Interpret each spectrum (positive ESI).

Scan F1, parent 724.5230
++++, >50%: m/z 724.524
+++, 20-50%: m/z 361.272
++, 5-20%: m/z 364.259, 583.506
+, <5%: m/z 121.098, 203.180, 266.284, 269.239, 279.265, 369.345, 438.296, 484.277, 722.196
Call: Tentatively the lipid PE O-36:5 (C41H74NO7P, [M+H]+). Retention 6.7 min.
Peaks:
203.180 = C15H23+
266.284 = C18H36N+
361.272 = C23H37O3+
364.259 = C18H39NO4P+
583.506 = C39H67O3+
724.524 = C41H75NO7P+ precursor

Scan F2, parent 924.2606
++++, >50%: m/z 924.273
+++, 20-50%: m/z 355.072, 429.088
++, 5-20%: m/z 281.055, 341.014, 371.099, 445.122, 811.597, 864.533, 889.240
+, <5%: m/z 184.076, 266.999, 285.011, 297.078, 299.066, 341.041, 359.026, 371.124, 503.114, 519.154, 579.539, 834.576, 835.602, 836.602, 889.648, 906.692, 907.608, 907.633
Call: Likely siloxane background ion. Retention 6.9 min.

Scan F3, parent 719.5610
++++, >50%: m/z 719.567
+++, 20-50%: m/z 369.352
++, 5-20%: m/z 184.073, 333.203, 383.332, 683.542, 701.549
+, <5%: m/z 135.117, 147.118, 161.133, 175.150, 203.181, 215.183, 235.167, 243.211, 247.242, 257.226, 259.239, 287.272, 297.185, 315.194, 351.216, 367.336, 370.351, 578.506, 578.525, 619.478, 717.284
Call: C47H75O5+; most likely C47H74O5 as [M+H]+. No structure assigned. Likely class: Steroids and steroid derivatives. Retention 6.9 min.
Peaks:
235.167 = C15H23O2+
243.211 = C18H27+
315.194 = C20H27O3+
333.203 = C20H29O4+
351.216 = C20H31O5+
369.352 = C27H45+
383.332 = C27H43O+
683.542 = C47H71O3+ (loss of 2 H2O)
701.549 = C47H73O4+ (loss of H2O)
719.567 = C47H75O5+ precursor

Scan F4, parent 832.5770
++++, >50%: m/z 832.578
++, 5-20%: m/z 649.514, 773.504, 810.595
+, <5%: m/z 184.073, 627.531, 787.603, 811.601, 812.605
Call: C46H84NNaO8P+; most likely C46H84NO8P as [M+Na]+. No structure assigned. Likely class: Glycerophospholipids. This scan alone may not settle the call. Retention 6.9 min.
Peaks:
773.504 = C43H75NaO8P+ (loss of C3H9N)
832.578 = C46H84NNaO8P+ precursor

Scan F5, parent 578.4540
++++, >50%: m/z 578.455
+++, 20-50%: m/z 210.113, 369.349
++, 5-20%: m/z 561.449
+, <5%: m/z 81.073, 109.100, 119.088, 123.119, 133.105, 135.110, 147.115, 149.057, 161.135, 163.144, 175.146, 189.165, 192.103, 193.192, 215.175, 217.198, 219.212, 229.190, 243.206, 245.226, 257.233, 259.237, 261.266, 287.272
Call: C38H60NO3+; most likely C38H59NO3 as [M+H]+. No structure assigned. Likely class: Steroids and steroid derivatives. Retention 7.0 min.
Peaks:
175.146 = C13H19+
189.165 = C14H21+
192.103 = C11H14NO2+
210.113 = C11H16NO3+
219.212 = C16H27+
287.272 = C21H35+
369.349 = C27H45+
578.455 = C38H60NO3+ precursor

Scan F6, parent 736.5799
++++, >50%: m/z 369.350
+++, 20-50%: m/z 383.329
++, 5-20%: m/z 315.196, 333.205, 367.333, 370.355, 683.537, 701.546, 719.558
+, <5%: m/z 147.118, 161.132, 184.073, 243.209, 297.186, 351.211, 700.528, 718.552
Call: Tentative composition C47H78NO5+. Retention 7.0 min.
Peaks:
147.118 = C11H15+
315.196 = C20H27O3+
333.205 = C20H29O4+
367.333 = C27H43+
369.350 = C27H45+
383.329 = C27H43O+
683.537 = C47H71O3+ (loss of 2 H2O + NH3)
701.546 = C47H73O4+ (loss of H2O + NH3)
719.558 = C47H75O5+ (loss of NH3)

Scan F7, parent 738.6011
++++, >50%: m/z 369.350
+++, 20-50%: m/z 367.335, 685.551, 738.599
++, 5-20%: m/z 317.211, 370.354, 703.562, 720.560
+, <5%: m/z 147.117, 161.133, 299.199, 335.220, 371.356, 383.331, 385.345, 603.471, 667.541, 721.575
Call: Tentatively CCCCCC(O)C=CC1C(O)CC(=O)C1CC=CCCCC(=O)OC1CCC2(C)C(=CCC3C2CCC2(C)C(C(C)CCCC(C)C)CCC32)C1 or a related isomer (C47H76O5, [M+NH4]+). Likely class: Steroids and steroid derivatives. Retention 7.1 min.
Peaks:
317.211 = C20H29O3+
367.335 = C27H43+
369.350 = C27H45+
685.551 = C47H73O3+ (loss of 2 H2O + NH3)
703.562 = C47H75O4+ (loss of H2O + NH3)
738.599 = C47H80NO5+ precursor
Candidates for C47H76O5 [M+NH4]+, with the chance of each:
CCCCCC(O)C=CC1C(O)CC(=O)C1CC=CCCCC(=O)OC1CCC2(C)C(=CCC3C2CCC2(C)C(C(C)CCCC(C)C)CCC32)C1: 0.30
something else: 0.70

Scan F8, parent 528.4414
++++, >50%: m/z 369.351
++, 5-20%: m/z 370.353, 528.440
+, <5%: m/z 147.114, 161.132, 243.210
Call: Tentative composition C34H58NO3+. Retention 7.1 min.
Peaks:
369.351 = C27H45+
528.440 = C34H58NO3+ precursor

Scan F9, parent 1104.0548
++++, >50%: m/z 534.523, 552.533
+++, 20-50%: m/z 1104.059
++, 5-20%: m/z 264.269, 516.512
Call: Tentative composition C70H139N2O6+. Some main peaks are unassigned, so the spectrum may be mixed. Retention 7.2 min.

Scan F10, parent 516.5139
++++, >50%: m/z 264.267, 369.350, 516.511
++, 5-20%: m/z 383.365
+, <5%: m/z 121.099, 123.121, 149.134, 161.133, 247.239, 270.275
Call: Tentative composition C35H66NO+. Retention 7.2 min.
Peaks:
264.267 = C18H34N+
516.511 = C35H66NO+ precursor

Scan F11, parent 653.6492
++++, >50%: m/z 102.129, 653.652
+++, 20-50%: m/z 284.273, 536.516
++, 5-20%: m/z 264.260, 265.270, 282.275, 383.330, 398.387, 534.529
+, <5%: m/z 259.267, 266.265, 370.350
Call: Candidate ion formulas, none certain: C41H85N2O3+, score 0.11. Low-mass fragments fit 102.129 C6H16N+. Retention 7.2 min.

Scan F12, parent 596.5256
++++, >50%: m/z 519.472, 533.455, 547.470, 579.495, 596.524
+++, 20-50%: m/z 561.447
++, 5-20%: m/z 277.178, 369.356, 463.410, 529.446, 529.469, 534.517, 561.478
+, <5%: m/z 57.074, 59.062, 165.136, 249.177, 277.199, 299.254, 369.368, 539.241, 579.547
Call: C36H70NO5+; most likely C36H66O5 as [M+NH4]+. No structure assigned. Retention 7.2 min.
Peaks:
277.178 = C17H25O3+
463.410 = C30H55O3+
533.455 = C34H61O4+ (loss of C2H9NO)
547.470 = C35H63O4+ (loss of CH7NO)
579.495 = C36H67O5+ (loss of NH3)
596.524 = C36H70NO5+ precursor

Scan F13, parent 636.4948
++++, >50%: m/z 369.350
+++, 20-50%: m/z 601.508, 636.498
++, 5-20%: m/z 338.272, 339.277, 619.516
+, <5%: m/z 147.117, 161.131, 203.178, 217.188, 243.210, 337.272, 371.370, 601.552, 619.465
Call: Tentatively CCC1CC(C)OC(c2ccc(C(=O)OC3CCC4(C)C(=CCC5C4CCC4(C)C(C(C)CCCC(C)C)CCC54)C3)cc2)O1 or a related isomer (C41H62O4, [M+NH4]+). Likely class: Steroids and steroid derivatives. Retention 7.3 min.
Peaks:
369.350 = C27H45+
636.498 = C41H66NO4+ precursor
Candidates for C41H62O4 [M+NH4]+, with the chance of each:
CCC1CC(C)OC(c2ccc(C(=O)OC3CCC4(C)C(=CCC5C4CCC4(C)C(C(C)CCCC(C)C)CCC54)C3)cc2)O1: 0.11
something else: 0.89

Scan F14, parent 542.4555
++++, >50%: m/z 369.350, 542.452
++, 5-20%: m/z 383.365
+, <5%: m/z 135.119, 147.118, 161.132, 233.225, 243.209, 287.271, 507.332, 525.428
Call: Tentative composition C35H60NO3+. Likely class: Steroids and steroid derivatives. Retention 7.4 min.
Peaks:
161.132 = C12H17+
369.350 = C27H45+
383.365 = C28H47+
542.452 = C35H60NO3+ precursor

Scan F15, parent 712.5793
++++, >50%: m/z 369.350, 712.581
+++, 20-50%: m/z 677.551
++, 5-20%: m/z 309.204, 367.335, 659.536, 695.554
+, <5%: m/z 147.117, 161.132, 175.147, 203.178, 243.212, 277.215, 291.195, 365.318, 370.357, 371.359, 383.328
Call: C45H78NO5+; most likely C45H74O5 as [M+NH4]+. No structure assigned. Likely class: Steroids and steroid derivatives. Retention 7.4 min.
Peaks:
161.132 = C12H17+
291.195 = C18H27O3+
309.204 = C18H29O4+
367.335 = C27H43+
369.350 = C27H45+
383.328 = C27H43O+
659.536 = C45H71O3+ (loss of 2 H2O + NH3)
677.551 = C45H73O4+ (loss of H2O + NH3)
712.581 = C45H78NO5+ precursor
Candidates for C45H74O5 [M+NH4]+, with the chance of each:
CCCCCC(O)C=CC1C(O)CC(O)C1CC=CCC(=O)OC1CCC2(C)C(=CCC3C2CCC2(C)C(C(C)CCCC(C)C)CCC32)C1: 0.26
something else: 0.74

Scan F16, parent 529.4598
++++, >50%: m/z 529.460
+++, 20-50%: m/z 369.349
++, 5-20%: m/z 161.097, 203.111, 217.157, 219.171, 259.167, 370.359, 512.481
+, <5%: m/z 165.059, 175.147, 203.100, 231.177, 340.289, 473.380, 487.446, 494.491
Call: Tentative composition C35H61O3+. Retention 7.5 min.
Peaks:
175.147 = C13H19+
217.157 = C15H21O+
259.167 = C17H23O2+
369.349 = C27H45+
529.460 = C35H61O3+ precursor
Candidates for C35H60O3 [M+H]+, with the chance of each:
CCCCCCCOC(=O)OC1CCC2(C)C(=CCC3C2CCC2(C)C(C(C)CCCC(C)C)CCC32)C1: 0.13
CCCCCCCCCCCCCCCCCCOC(=O)C=Cc1cc(C(C)(C)C)c(O)c(C(C)(C)C)c1: 0.05
CC(C)CCCC(C)C1CCC2C3CC=C4CC(OC(C)(C)CC(C)(C)C(=O)O)CCC4(C)C3CCC12C: 0.03
something else: 0.79

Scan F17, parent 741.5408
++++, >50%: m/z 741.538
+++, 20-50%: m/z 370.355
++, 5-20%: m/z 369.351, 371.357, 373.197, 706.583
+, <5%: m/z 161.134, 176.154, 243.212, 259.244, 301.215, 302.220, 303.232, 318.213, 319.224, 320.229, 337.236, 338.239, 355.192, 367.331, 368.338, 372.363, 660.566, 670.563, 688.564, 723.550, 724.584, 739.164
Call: C47H74NaO5+; most likely C47H74O5 as [M+Na]+. No structure assigned. Likely class: Steroids and steroid derivatives. This ion alone may not settle the call. Retention 7.5 min.
Peaks:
243.212 = C18H27+
303.232 = C20H31O2+
319.224 = C18H32NaO3+
741.538 = C47H74NaO5+ precursor

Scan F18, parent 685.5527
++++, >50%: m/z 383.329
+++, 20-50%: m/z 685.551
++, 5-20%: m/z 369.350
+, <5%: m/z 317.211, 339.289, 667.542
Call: Tentative composition C47H73O3+. This ion alone may not settle the call. Retention 7.5 min.
Peaks:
369.350 = C27H45+
383.329 = C27H43O+
685.551 = C47H73O3+ precursor

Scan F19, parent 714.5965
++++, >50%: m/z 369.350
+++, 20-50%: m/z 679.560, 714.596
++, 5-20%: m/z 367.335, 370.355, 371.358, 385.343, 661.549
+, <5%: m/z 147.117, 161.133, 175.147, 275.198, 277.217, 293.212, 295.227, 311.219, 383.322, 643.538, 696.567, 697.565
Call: Candidate ion formulas, none certain: C40H80N3O7+, score 0.17. Losses from the precursor: H2O + NH3 to 679.560. Retention 7.5 min.

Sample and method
Organism: Rattus norvegicus
Material: plasma
Time: 52 weeks of diet
Feeding state: Fast
Treatment: caloric restriction 40%
Method: reversed phase LC-QTOF
Genotype: low capacity runner
Project: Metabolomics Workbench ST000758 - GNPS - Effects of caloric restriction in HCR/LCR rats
